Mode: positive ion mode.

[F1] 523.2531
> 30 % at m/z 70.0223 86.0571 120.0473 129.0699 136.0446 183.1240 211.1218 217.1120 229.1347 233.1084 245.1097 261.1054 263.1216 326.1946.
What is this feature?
Unassigned. RT 179 s.

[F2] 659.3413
> 30 % at m/z 169.0704 [C5H13O6+] 227.0820 [C13H11N2O2+] 344.1702.
5–30 % at m/z 70.0225 120.0472 141.0717 199.0846 217.1122 229.0978 [C13H13N2O2+] 245.1070 [C17H13N2+] 247.1103 345.1732 491.2461 [C19H35N6O9+ (loss of C13H12)] 659.3405 [C32H47N6O9+ (precursor)].
Best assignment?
Ion formula probably C32H47N6O9+. This spectrum alone may not be enough to confirm it. Estimated probability 0.68. RT 181 s.
Structure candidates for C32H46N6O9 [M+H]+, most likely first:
  CC(N)C(=O)N1CCCC1C(=O)NC(Cc1ccccc1)C(=O)N1CCCC1C(=O)NC(CCC(=O)O)C(=O)NC(C(=O)O)C(C)C (in silico): 0.15
  other: 0.85

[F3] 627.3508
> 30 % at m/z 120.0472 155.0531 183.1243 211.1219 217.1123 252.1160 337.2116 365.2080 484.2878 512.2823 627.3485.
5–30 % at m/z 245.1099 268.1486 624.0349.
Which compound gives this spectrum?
No confident match or formula. RT 185 s.

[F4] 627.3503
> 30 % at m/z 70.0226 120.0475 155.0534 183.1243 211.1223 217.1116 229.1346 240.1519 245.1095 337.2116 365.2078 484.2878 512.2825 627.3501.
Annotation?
No confident match or formula. RT 186 s.

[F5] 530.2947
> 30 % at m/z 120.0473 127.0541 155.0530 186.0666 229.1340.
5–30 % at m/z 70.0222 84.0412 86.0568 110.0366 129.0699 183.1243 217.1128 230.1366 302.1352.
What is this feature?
Small ions: 127.0541 C10H7+. RT 192 s.

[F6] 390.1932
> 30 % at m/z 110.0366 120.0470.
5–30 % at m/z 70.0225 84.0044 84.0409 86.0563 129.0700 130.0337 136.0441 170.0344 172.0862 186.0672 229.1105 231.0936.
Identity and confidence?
Small ions: 172.0862 C10H10N3+. RT 195 s.

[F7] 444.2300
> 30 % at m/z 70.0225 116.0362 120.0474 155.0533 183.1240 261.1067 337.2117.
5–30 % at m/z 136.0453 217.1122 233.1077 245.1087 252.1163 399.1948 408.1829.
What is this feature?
No confident match or formula. RT 198 s.

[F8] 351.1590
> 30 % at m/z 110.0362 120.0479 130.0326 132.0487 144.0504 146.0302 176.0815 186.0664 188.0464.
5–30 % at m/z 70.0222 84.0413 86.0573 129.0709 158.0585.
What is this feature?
Not annotated. RT 202 s.

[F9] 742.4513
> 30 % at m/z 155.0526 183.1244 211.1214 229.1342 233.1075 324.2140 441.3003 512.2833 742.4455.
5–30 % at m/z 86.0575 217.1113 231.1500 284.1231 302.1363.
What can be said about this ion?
Unassigned. RT 210 s.

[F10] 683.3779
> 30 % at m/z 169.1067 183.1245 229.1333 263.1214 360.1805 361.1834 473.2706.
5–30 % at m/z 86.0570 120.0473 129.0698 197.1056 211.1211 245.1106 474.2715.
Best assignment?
Unassigned. RT 212 s.

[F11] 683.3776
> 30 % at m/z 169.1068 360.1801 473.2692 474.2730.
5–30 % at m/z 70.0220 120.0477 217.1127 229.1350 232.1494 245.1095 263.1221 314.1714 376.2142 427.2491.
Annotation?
No confident match or formula. RT 213 s.

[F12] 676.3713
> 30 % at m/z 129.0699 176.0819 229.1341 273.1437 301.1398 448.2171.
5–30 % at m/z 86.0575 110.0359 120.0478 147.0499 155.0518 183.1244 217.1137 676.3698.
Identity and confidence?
No confident match or formula. RT 224 s.

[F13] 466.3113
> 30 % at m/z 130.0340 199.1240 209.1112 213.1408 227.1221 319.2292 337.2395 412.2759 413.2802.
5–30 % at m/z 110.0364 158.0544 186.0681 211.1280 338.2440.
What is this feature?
No annotation. RT 231 s.

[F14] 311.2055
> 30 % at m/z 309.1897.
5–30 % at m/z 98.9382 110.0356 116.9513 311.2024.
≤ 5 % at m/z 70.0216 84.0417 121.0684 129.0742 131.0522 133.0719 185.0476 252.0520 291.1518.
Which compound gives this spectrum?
Ranked ion formulas (unconfirmed): C18H31O2S+ 0.08. RT 234 s.

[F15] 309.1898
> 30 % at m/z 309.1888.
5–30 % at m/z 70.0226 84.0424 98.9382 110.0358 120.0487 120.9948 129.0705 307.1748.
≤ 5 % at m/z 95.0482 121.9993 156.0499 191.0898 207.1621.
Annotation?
No annotation. RT 239 s.

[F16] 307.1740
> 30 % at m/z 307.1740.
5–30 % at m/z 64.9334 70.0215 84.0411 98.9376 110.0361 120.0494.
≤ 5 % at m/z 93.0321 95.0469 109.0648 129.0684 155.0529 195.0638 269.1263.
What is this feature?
Small ions: 109.0648 C7H9O+. RT 243 s.

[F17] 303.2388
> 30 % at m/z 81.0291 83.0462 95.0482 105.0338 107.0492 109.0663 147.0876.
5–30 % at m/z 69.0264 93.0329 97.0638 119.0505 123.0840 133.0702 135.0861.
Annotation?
No annotation. RT 262 s.

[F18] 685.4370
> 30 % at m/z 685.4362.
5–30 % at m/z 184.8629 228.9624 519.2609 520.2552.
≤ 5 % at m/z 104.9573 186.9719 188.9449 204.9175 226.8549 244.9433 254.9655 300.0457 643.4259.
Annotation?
Composition C42H63NaO4P+; not identified further. This ion alone may not settle the call. RT 386 s.

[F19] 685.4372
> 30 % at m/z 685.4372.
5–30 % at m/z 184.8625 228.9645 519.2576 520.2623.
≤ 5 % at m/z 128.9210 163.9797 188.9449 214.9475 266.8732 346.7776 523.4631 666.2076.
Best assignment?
Composition C42H63NaO4P+; not identified further. This ion alone may not settle the call. RT 390 s.

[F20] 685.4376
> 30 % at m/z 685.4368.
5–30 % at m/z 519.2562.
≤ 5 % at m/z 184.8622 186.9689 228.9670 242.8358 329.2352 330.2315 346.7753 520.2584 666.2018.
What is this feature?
Ion formula probably C42H63NaO4P+. This ion alone may not settle the call. RT 392 s.

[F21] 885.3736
> 30 % at m/z 119.0517 649.2111 [C31H37O15+] 689.2443 767.2921 [C40H47O15+ (loss of C2H14O5)] 768.2986 [C40H48O15+•] 807.3281 [C36H55O20+ (loss of C6H6)] 885.3731 [C42H61O20+ (precursor)].
5–30 % at m/z 91.0155 377.0433 571.1633 [C25H31O15+] 650.2136 690.2490 729.2751 808.3279.
Best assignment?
Ion formula probably C42H61O20+. This ion alone may not settle the call. Estimated probability 0.69. RT 394 s.

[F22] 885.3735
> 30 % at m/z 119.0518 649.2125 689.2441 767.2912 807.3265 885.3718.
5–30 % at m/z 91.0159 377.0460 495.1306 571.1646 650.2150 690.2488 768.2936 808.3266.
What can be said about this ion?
Ion formula probably C42H61O20+. This ion alone may not settle the call. RT 395 s.

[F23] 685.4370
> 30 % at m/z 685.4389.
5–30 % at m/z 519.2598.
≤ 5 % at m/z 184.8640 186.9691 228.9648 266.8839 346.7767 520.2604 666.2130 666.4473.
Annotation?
Ion formula probably C42H63NaO4P+. This ion alone may not settle the call. RT 399 s.

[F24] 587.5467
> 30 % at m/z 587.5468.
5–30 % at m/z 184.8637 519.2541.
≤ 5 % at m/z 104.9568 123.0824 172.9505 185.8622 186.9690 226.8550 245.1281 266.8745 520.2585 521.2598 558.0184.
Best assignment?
Reads as inorganic or metal-containing ion. This scan alone may not settle the call. Estimated probability 0.78. RT 417 s.

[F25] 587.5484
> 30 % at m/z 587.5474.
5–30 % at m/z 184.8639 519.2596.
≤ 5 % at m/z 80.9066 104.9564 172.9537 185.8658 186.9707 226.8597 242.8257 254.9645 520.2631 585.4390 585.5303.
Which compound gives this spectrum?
Reads as inorganic or metal-containing ion. This scan alone may not settle the call. Estimated probability 0.78. RT 419 s.

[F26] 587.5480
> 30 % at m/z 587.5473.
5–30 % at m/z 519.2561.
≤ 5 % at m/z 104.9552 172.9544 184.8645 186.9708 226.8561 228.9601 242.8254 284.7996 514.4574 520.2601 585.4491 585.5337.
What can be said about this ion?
Reads as inorganic or metal-containing ion. This scan alone may not settle the call. Estimated probability 0.78. RT 421 s.

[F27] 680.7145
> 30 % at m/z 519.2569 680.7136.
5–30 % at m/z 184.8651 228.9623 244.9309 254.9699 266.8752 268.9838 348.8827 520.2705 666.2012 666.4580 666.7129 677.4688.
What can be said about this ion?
Reads as inorganic or metal-containing ion. This scan alone may not settle the call. Estimated probability 0.76. RT 425 s.

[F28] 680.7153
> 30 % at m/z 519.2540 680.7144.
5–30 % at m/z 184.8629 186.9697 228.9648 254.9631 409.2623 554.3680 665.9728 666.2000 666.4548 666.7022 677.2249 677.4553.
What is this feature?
Reads as inorganic or metal-containing ion. This scan alone may not settle the call. Estimated probability 0.77. RT 426 s.

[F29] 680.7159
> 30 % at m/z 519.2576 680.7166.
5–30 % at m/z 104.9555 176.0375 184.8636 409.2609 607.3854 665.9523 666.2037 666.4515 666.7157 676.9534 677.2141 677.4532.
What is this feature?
Reads as inorganic or metal-containing ion. This scan alone may not settle the call. Estimated probability 0.74. RT 428 s.

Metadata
Organism: Paenibacillus
Mass spectrometer: impact HD
Time: 96 h
Medium: Nutrient Broth
Material: bacterial culture extract
Study: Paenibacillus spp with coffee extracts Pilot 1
Tags: Paenibacillus, Coffee
